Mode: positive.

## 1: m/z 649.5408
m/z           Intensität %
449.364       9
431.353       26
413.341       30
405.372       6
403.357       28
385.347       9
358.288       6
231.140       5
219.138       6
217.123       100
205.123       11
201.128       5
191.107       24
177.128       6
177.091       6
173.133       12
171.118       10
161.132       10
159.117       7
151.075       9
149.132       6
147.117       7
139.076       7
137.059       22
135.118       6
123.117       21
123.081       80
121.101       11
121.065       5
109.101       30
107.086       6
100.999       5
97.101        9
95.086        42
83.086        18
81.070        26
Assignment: Tentative composition C40H73O6+. (p = 0.82). Retention time: 7.3 min.
Fragment ions: 449.364: C28H49O4+; 431.353: C28H47O3+; 405.372: C27H49O2+; 403.357: C27H47O2+; 385.347: C27H45O+; 219.138: C14H19O2+; 217.123: C14H17O2+; 205.123: C13H17O2+; 201.128: C14H17O+; 191.107: C12H15O2+; 177.128: C12H17O+; 177.091: C11H13O2+; 173.133: C13H17+; 171.118: C13H15+; 161.132: C12H17+; 159.117: C12H15+; 151.075: C9H11O2+; 149.132: C11H17+; 147.117: C11H15+; 139.076: C8H11O2+; 137.059: C8H9O2+; 135.118: C10H15+; 123.117: C9H15+; 123.081: C8H11O+; 121.101: C9H13+; 121.065: C8H9O+; 109.101: C8H13+; 107.086: C8H11+; 97.101: C7H13+; 95.086: C7H11+; 83.086: C6H11+; 81.070: C6H9+

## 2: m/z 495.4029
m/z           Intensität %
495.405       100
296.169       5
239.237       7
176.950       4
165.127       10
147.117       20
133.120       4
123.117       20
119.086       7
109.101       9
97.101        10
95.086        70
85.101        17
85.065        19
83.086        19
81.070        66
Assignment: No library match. Candidate ion formulas, none certain: C30H55O5+ (score 0.37, explains 89%); C28H56NaO5+ (score 0.13, explains 89%). Fragments with one fitting formula: 165.127 C11H17O+, 147.117 C11H15+, 123.117 C9H15+, 119.086 C9H11+, 109.101 C8H13+, 97.101 C7H13+, 95.086 C7H11+, 85.101 C6H13+, 85.065 C5H9O+, 83.086 C6H11+, 81.070 C6H9+. Retention time: 7.7 min.

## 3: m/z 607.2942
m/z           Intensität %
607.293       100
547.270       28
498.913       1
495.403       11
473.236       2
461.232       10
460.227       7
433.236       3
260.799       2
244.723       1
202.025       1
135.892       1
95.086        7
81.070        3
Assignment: Tentative composition C36H39N4O5+. Class: Tetrapyrroles and derivatives. (p = 0.58). Retention time: 7.7 min.
Ranked candidates for C36H38N4O5 [M+H]+: C=CC1=C(C)c2cc3nc(c4c5[nH]c(cc6[nH]c(cc1n2)c(C)c6CC)c(C)c5C(=O)OC(=O)C4)C(CCCOC(C)=O)C3C, p=9%; C=Cc1c(C)c2cc3c(C=C)c(C)c(cc4nc(cc5nc(cc1[nH]2)C(C)=C5CCC(=O)O)C(CCC(=O)O)=C4C)n3CCO, p=6%; C=CC1=C(C)c2cc3[nH]c(cc4c(CCC(=O)O)c(C)c(cc5nc(cc1n2)C(C)=C5C=C)n4CCO)c(CCC(=O)O)c3C, p=4%; none of these, p=81%
Fragment ions: 607.293: C36H39N4O5+ (precursor); 547.270: C34H35N4O3+; 461.232: C29H33O5+; 460.227: C32H30NO2+; 95.086: C7H11+; 81.070: C6H9+

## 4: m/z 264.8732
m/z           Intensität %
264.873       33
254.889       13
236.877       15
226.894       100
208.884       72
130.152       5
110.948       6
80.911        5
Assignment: Likely inorganic or metal-containing ion. (p = 0.80). Retention time: 7.8 min.

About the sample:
Organism: Cucumis melo
Mass spectrometer: Q Exactive
Sample: material: leaf 6; treatment: Bacillus FZB42
Study: bacterized plants
Tags: Bacterized plants
